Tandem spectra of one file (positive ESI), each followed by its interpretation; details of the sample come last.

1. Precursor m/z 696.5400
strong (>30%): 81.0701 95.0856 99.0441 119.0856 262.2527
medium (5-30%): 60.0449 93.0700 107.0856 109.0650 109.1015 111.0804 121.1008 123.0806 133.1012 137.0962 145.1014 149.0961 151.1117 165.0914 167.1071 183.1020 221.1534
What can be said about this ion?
Ion formula probably C40H74NO8+. A better scan would help confirm this. Confidence 0.73. RT 6.3 min.
Fragment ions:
262.2527 C18H32N+
221.1534 C14H21O2+
183.1020 C10H15O3+
167.1071 C10H15O2+
165.0914 C10H13O2+
151.1117 C10H15O+
149.0961 C10H13O+
145.1014 C11H13+
137.0962 C9H13O+
119.0856 C9H11+
111.0804 C7H11O+
109.1015 C8H13+
109.0650 C7H9O+
107.0856 C8H11+
99.0441 C5H7O2+
95.0856 C7H11+
93.0700 C7H9+
81.0701 C6H9+
60.0449 C2H6NO+

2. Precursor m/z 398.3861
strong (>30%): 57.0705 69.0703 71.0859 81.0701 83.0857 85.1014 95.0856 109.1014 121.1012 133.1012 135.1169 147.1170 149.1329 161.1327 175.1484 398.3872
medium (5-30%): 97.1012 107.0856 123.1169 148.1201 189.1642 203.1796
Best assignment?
Small ions: 161.1327 C12H17+, 149.1329 C11H17+, 147.1170 C11H15+, 135.1169 C10H15+, 123.1169 C9H15+, 109.1014 C8H13+, 107.0856 C8H11+, 97.1012 C7H13+, 95.0856 C7H11+, 85.1014 C6H13+, 83.0857 C6H11+, 81.0701 C6H9+, 71.0859 C5H11+, 69.0703 C5H9+, 57.0705 C4H9+. RT 6.3 min.

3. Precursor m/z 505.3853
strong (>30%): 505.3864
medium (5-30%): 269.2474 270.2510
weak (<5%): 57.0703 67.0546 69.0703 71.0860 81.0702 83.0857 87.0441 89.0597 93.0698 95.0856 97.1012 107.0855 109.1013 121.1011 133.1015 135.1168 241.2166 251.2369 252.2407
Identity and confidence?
Small ions: 135.1168 C10H15+, 109.1013 C8H13+, 107.0855 C8H11+, 97.1012 C7H13+, 95.0856 C7H11+, 93.0698 C7H9+, 89.0597 C4H9O2+, 87.0441 C4H7O2+, 83.0857 C6H11+, 81.0702 C6H9+, 71.0860 C5H11+, 69.0703 C5H9+, 67.0546 C5H7+, 57.0703 C4H9+. RT 6.3 min.

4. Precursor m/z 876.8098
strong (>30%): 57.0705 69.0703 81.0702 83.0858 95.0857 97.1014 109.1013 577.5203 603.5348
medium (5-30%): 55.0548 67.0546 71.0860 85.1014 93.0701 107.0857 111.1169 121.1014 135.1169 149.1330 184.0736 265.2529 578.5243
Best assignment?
Small ions: 149.1330 C11H17+, 135.1169 C10H15+, 111.1169 C8H15+, 109.1013 C8H13+, 107.0857 C8H11+, 97.1014 C7H13+, 95.0857 C7H11+, 93.0701 C7H9+, 85.1014 C6H13+, 83.0858 C6H11+, 81.0702 C6H9+, 71.0860 C5H11+, 69.0703 C5H9+, 67.0546 C5H7+, 57.0705 C4H9+, 55.0548 C4H7+. RT 6.3 min.

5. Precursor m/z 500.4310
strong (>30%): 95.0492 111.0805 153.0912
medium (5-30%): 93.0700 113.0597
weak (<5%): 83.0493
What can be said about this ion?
Ranked ion formulas (unconfirmed): C29H58NO5+ (92% of fragment height). Under C29H58NO5+: fragment formulas: 153.0912 C9H13O2+, 113.0597 C6H9O2+, 111.0805 C7H11O+, 95.0492 C6H7O+, 93.0700 C7H9+. RT 6.3 min.

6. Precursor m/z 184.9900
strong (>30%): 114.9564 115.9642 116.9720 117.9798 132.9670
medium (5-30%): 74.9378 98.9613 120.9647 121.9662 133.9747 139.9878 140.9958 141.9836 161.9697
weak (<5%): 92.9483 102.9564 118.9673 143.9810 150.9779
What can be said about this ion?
Likely inorganic or metal-containing ion. Confidence 0.80. RT 6.3 min.

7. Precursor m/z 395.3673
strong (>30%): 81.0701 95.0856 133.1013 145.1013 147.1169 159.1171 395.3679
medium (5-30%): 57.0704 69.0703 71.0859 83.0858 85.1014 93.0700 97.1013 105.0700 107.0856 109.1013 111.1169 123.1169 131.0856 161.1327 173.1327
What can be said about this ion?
Likely formula C29H50O2 ([M+H-2H2O]+, ion C29H47+). Confidence 0.86. RT 6.3 min.
Fragment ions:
395.3679 precursor
173.1327 C13H17+
161.1327 C12H17+
159.1171 C12H15+
147.1169 C11H15+
145.1013 C11H13+
131.0856 C10H11+
123.1169 C9H15+
111.1169 C8H15+
109.1013 C8H13+
107.0856 C8H11+
105.0700 C8H9+
97.1013 C7H13+
95.0856 C7H11+
93.0700 C7H9+
85.1014 C6H13+
83.0858 C6H11+
81.0701 C6H9+
71.0859 C5H11+
69.0703 C5H9+
57.0704 C4H9+

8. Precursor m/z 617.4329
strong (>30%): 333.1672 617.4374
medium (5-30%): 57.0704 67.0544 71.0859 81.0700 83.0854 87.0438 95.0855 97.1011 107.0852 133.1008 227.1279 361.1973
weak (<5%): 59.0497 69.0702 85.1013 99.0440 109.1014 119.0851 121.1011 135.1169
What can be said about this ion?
Small ions: 135.1169 C10H15+, 119.0851 C9H11+, 109.1014 C8H13+, 107.0852 C8H11+, 97.1011 C7H13+, 95.0855 C7H11+, 87.0438 C4H7O2+, 85.1013 C6H13+, 83.0854 C6H11+, 81.0700 C6H9+, 71.0859 C5H11+, 69.0702 C5H9+, 67.0544 C5H7+, 59.0497 C3H7O+, 57.0704 C4H9+. RT 6.3 min.

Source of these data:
Species: Homo sapiens
Acquired on: Q Exactive
Method: C18 positive ESI, Q Exactive
Material: arm skin
Clinical group: healthy
Extract: ethanol-water (9:1)
Project: Amerindians UrbanizationGradient
Repository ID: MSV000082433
